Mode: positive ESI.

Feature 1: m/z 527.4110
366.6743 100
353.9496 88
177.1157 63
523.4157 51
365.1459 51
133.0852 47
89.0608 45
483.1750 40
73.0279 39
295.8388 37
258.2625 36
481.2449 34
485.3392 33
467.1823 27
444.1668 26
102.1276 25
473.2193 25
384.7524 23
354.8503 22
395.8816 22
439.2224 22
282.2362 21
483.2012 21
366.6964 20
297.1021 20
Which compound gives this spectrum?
Ion formula probably C34H55O4+. Much of the strong signal is not assigned to this ion. tR 370 s.

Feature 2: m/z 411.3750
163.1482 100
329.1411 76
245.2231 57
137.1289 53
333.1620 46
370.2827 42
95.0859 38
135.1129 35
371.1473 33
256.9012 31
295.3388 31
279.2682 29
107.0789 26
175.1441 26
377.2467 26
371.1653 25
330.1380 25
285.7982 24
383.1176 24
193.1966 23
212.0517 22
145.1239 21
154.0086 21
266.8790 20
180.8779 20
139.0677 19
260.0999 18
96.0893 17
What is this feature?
No annotation. tR 359 s.

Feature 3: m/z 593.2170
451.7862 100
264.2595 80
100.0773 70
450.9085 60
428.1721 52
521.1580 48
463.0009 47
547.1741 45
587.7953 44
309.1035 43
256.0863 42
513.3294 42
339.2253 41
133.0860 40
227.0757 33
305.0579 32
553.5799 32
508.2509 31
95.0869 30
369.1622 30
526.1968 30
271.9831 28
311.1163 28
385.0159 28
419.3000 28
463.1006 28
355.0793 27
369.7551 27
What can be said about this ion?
Neutral losses: C2H6O to 547.1741. tR 350 s.

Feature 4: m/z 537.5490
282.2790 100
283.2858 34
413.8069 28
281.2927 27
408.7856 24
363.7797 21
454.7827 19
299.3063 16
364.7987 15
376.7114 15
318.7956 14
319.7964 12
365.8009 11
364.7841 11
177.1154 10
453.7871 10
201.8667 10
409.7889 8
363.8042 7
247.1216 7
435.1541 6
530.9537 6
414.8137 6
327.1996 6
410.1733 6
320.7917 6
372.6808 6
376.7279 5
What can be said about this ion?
Reads as inorganic or metal-containing ion. Estimated probability 0.65. tR 369 s.

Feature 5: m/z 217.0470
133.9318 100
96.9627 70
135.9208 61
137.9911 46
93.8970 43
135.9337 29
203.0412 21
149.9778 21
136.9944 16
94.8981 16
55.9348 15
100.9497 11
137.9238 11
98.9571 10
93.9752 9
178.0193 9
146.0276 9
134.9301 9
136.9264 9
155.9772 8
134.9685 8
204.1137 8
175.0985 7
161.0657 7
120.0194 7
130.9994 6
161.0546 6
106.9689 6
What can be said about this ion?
Reads as inorganic or metal-containing ion. Estimated probability 0.65. tR 355 s.

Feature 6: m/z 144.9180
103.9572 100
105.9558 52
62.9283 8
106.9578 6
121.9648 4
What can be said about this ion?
Reads as inorganic or metal-containing ion. Estimated probability 0.80. tR 355 s.

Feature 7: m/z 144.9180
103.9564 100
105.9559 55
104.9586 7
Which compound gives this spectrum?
Reads as inorganic or metal-containing ion. Estimated probability 0.80. tR 355 s.

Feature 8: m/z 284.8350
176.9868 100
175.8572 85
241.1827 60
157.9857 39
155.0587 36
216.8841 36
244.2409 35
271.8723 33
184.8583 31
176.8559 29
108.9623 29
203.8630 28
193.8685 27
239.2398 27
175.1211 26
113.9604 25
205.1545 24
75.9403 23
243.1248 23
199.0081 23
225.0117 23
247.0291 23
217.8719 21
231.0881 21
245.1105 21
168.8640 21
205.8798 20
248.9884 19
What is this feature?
Reads as inorganic or metal-containing ion. Estimated probability 0.65. tR 370 s.

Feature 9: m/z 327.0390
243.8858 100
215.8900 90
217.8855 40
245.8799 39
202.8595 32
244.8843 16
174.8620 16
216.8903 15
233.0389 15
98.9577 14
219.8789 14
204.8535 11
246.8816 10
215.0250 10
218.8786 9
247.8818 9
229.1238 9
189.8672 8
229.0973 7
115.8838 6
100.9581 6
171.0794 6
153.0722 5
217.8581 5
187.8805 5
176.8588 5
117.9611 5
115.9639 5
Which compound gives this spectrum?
Reads as inorganic or metal-containing ion. Estimated probability 0.80. tR 352 s.

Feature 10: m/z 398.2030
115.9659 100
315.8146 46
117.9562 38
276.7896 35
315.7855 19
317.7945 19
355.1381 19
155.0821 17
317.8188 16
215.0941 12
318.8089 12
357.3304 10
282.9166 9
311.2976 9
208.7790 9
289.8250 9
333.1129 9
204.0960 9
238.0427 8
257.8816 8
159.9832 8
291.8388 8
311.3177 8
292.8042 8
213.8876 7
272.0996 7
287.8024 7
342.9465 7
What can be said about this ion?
Unassigned. tR 352 s.

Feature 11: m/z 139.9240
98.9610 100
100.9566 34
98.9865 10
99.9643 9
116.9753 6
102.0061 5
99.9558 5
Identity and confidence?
Reads as inorganic or metal-containing ion. Estimated probability 0.80. tR 367 s.

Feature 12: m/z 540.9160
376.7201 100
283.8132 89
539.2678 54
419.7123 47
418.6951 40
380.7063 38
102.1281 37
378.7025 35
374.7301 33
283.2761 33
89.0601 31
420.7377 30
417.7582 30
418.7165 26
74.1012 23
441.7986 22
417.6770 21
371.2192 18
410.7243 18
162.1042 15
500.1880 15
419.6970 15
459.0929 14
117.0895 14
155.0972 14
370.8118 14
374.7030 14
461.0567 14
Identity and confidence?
Unassigned. tR 369 s.

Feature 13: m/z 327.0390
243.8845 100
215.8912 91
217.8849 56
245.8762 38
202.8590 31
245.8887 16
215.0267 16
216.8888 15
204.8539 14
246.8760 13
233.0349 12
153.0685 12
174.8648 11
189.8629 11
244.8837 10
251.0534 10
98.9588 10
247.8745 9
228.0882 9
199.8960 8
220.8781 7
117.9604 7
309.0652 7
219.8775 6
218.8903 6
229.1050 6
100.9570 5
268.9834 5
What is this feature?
Reads as inorganic or metal-containing ion. Estimated probability 0.80. tR 353 s.

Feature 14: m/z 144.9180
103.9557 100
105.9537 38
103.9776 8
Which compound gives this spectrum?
Reads as inorganic or metal-containing ion. Estimated probability 0.80. tR 355 s.

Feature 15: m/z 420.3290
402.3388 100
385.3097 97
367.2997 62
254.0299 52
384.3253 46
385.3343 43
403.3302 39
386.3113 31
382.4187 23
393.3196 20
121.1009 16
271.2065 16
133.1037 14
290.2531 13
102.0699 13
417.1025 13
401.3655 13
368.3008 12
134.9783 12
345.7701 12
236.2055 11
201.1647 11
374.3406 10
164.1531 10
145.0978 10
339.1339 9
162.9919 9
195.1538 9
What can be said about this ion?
Unknown. tR 354 s.

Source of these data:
Acquired on: Xevo TQ MS
Study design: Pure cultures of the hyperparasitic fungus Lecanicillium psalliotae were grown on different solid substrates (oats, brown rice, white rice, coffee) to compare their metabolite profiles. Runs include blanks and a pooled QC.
Run type: blank
Dataset: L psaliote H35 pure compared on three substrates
Tags: Hyperparasite fungi
Accession: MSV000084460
